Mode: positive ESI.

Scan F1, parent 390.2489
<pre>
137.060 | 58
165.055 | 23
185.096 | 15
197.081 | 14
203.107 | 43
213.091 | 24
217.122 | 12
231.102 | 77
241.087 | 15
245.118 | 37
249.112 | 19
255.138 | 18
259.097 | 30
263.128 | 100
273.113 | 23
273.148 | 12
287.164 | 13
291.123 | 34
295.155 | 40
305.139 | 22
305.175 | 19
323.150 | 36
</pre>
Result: Candidate ion formulas, none certain: C19H36NO7+ (score 0.10, explains 42%). RT = 7.4 min

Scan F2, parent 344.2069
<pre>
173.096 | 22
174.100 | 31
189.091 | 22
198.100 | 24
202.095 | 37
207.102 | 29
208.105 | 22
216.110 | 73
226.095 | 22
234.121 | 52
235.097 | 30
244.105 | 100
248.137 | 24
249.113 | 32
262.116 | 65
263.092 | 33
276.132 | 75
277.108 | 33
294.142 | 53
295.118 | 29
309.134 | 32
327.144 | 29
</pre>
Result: Ion formula probably C17H30NO6+. This scan alone may not settle the call. Much of the strong signal is not assigned to this ion. RT = 6.9 min

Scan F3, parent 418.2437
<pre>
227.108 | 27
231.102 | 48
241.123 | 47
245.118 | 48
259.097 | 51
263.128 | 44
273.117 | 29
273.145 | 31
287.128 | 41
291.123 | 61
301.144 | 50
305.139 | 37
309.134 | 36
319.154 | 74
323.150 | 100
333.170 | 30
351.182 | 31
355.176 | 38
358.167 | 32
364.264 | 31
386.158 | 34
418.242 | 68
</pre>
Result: Reads as calcium adduct ion (CaC15H39N4O5Na+). Confidence 0.56. RT = 7.5 min

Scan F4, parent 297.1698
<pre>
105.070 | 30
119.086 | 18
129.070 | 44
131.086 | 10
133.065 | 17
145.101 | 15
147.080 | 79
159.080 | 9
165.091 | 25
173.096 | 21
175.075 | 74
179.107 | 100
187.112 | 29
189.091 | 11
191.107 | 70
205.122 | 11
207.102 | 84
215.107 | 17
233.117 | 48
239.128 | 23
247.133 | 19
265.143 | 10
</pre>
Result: Precursor loses CH4O to 265.143. Fragment formulas: 233.117 C14H17O3+, 207.102 C12H15O3+, 191.107 C12H15O2+, 179.107 C11H15O2+, 147.080 C10H11O+, 129.070 C10H9+. Ion formula probably C16H25O5+. Confidence 0.72. RT = 6.5 min

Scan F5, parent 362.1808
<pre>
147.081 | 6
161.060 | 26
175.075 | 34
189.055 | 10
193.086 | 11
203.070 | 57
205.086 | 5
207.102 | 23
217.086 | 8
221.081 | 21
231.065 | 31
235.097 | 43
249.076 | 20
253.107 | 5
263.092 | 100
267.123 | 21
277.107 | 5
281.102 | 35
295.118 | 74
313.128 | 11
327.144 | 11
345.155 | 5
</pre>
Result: Precursor loses H2O + NH3 to 327.144. [M+NH4]+ of C16H24O8; a weak lead is COC(=O)CC1C2C(OC)OCC2(C)C(C)(C(=O)OC)C1C(=O)O or something close to it. Confidence 0.51. RT = 6.5 min.
Ranked candidates for C16H24O8 [M+NH4]+: COC(=O)CC1C2C(OC)OCC2(C)C(C)(C(=O)OC)C1C(=O)O 0.10; something else 0.90

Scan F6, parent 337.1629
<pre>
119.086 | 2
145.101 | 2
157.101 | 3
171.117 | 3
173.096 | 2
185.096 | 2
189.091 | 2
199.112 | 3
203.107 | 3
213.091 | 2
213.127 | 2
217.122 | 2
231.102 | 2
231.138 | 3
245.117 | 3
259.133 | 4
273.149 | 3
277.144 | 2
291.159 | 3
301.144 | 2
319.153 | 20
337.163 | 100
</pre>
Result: Precursor loses H2O to 319.153. Small ions: 171.117 C13H15+, 157.101 C12H13+, 145.101 C11H13+, 119.086 C9H11+. Candidate ion formulas, none certain: C16H26NaO6+ (score 0.29, explains 82%). RT = 6.5 min

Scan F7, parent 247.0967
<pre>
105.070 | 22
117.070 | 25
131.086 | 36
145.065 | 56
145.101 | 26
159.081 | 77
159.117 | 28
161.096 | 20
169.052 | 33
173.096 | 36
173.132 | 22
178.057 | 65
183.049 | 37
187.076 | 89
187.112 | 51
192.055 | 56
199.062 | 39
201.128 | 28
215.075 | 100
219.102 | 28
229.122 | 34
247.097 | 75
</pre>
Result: Precursor loses CO to 219.102, C2H4O2 to 187.076, C2H2O3 to 173.096, C3H2O3 to 161.096. Main product ions: 219.102 C13H15O3+, 187.076 C12H11O2+, 173.096 C12H13O+, 159.081 C11H11O+, 145.065 C10H9O+, 131.086 C10H11+. Composition C14H15O4+; not identified further. Confidence 1.00. RT = 7.5 min

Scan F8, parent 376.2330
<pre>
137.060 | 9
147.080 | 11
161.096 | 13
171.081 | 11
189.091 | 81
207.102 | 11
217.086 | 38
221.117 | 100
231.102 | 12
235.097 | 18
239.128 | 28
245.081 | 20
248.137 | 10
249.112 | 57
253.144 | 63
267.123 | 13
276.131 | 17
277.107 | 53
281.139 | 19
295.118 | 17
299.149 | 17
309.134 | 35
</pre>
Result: Reads as calcium adduct ion (CaC13H37N4O4Na+). Confidence 0.65. RT = 7.2 min

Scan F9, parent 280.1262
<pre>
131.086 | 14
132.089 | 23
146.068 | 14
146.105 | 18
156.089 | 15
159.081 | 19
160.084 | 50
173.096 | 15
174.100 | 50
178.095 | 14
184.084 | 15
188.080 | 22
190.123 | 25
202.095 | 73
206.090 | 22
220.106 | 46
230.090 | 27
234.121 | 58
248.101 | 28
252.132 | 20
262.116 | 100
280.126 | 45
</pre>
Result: Precursor loses H2O to 262.116, CH4O to 248.101, CH2O2 to 234.121, C2H4O2 to 220.106. Candidate ion formulas, none certain: C11H19N3NaO4+ (score 0.08, explains 88%). RT = 7.7 min

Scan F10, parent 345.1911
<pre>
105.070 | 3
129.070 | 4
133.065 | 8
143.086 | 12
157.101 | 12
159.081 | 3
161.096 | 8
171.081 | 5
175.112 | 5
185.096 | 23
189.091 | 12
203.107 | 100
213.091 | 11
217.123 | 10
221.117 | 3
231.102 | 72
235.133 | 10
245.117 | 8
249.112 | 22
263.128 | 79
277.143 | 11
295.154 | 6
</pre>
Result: Peaks explained: 263.128 C15H19O4+, 231.102 C14H15O3+, 185.096 C13H13O+. Ion C17H29O7+, likely [M+H]+ of C17H28O7; structure open. Confidence 0.88. RT = 7.1 min

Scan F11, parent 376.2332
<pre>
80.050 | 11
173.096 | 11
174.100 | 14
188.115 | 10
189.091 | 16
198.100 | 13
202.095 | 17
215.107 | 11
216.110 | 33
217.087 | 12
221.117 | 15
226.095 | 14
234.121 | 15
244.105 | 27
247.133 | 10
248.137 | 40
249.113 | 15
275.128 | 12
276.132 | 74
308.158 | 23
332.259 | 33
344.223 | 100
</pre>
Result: Composition C18H34NO7+; not identified further. This scan alone may not settle the call. RT = 6.7 min

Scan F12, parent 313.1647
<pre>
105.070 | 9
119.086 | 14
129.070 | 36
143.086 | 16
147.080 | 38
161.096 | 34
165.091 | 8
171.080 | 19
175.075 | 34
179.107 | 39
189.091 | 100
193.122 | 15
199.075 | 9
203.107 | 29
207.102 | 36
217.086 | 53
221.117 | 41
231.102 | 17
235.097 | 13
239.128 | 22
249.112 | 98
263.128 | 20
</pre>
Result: Peaks explained: 249.112 C14H17O4+, 221.117 C13H17O3+, 217.086 C13H13O3+, 179.107 C11H15O2+, 147.080 C10H11O+, 129.070 C10H9+. Ion C16H25O6+, likely [M+H]+ of C16H24O6; structure open. Confidence 0.94. RT = 6.6 min

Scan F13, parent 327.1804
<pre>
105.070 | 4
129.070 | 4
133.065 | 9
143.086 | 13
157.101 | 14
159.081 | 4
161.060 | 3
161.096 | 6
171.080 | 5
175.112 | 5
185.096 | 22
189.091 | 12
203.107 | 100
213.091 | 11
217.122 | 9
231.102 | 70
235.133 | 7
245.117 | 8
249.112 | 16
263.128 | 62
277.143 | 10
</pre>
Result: Fragments: 263.128 C15H19O4+, 231.102 C14H15O3+. Ion C17H27O6+, likely [M+H]+ of C17H26O6; structure open. Confidence 0.98. RT = 7.1 min

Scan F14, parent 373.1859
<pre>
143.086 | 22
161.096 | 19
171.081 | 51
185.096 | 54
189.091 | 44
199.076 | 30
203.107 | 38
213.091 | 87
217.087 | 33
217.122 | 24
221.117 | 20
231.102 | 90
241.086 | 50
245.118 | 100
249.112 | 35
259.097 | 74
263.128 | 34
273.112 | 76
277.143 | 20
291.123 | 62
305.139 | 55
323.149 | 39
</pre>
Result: Main product ions: 273.112 C16H17O4+, 245.118 C15H17O3+. Ion C18H29O8+, likely [M+H]+ of C18H28O8; structure open. Confidence 0.75. RT = 6.6 min

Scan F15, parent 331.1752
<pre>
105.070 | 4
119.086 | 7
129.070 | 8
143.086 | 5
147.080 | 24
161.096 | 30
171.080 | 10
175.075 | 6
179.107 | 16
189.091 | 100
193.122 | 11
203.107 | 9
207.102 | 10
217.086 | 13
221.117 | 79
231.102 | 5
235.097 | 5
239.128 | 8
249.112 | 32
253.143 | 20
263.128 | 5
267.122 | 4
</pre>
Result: Fragment formulas: 253.143 C14H21O4+, 249.112 C14H17O4+, 221.117 C13H17O3+, 179.107 C11H15O2+, 161.096 C11H13O+, 147.080 C10H11O+. Ion C16H27O7+, likely [M+H]+ of C16H26O7; structure open. Confidence 0.95. RT = 6.6 min

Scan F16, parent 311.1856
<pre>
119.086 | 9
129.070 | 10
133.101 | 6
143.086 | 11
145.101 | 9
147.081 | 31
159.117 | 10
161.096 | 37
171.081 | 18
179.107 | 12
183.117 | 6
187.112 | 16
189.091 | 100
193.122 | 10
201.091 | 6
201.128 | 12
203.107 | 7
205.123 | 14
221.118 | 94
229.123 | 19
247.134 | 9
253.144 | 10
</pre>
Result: Assigned ions: 229.123 C15H17O2+, 221.118 C13H17O3+, 205.123 C13H17O2+, 171.081 C12H11O+, 161.096 C11H13O+, 147.081 C10H11O+. Ion formula probably C17H27O5+. Confidence 0.52. RT = 7.3 min

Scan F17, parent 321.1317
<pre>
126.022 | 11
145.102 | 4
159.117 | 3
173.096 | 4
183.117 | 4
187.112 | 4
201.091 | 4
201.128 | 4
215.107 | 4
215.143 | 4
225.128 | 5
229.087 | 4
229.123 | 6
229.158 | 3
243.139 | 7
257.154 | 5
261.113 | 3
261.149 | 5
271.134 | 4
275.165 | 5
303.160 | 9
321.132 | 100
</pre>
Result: Small ions: 159.117 C12H15+, 145.102 C11H13+. RT = 7.3 min

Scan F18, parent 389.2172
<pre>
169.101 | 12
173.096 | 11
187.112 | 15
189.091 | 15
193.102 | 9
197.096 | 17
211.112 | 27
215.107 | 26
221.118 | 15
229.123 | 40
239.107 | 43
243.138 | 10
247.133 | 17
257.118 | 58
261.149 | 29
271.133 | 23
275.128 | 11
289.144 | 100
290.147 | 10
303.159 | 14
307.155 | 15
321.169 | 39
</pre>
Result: Small ions: 169.101 C13H13+. RT = 6.9 min

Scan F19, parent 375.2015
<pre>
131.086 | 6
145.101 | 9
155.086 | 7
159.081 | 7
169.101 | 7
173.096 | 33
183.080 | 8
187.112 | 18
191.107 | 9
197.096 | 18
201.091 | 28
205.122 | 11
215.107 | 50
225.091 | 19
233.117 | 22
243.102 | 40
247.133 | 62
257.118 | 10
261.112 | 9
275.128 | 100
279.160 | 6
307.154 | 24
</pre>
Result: Peaks explained: 307.154 C17H23O5+, 275.128 C16H19O4+, 247.133 C15H19O3+, 243.102 C15H15O3+, 201.091 C13H13O2+, 173.096 C12H13O+. Ion C18H31O8+, likely [M+H]+ of C18H30O8; structure open. Confidence 0.88. RT = 7.2 min

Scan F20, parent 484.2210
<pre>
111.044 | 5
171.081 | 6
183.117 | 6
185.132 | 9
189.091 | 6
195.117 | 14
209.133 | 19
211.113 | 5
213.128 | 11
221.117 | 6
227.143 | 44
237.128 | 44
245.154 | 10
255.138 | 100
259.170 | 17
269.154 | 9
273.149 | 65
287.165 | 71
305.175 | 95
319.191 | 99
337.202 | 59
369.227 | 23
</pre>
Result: Small ions: 111.044 C6H7O2+. Candidate ion formulas, none certain: C22H35N3O7P+ (score 0.50, explains 100%). RT = 7.2 min

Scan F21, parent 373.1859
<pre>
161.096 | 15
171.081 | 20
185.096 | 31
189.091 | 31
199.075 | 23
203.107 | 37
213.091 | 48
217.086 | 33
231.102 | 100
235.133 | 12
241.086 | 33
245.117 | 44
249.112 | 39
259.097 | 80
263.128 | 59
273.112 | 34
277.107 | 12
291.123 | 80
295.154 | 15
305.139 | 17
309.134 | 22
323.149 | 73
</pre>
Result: Peaks explained: 291.123 C16H19O5+, 259.097 C15H15O4+. Ion C18H29O8+, likely [M+H]+ of C18H28O8; structure open. Confidence 0.75. RT = 7.6 min

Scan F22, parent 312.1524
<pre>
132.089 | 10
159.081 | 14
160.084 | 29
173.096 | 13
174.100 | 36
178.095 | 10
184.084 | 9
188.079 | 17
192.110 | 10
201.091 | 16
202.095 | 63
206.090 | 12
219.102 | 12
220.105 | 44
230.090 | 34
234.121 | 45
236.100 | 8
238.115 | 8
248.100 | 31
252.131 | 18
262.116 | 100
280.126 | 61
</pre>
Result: Precursor loses CH4O to 280.126, C2H4O2 to 252.131. RT = 7.7 min

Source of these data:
Source given for the study: environmental samples
Acquired on: Q Exactive
Material: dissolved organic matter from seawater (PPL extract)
Extract: solid phase extraction (PPL), methanol
Method: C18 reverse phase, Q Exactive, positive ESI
Study: Lab ETNP 2017 and 2018
Tags: DOM, marine metabolomes
MassIVE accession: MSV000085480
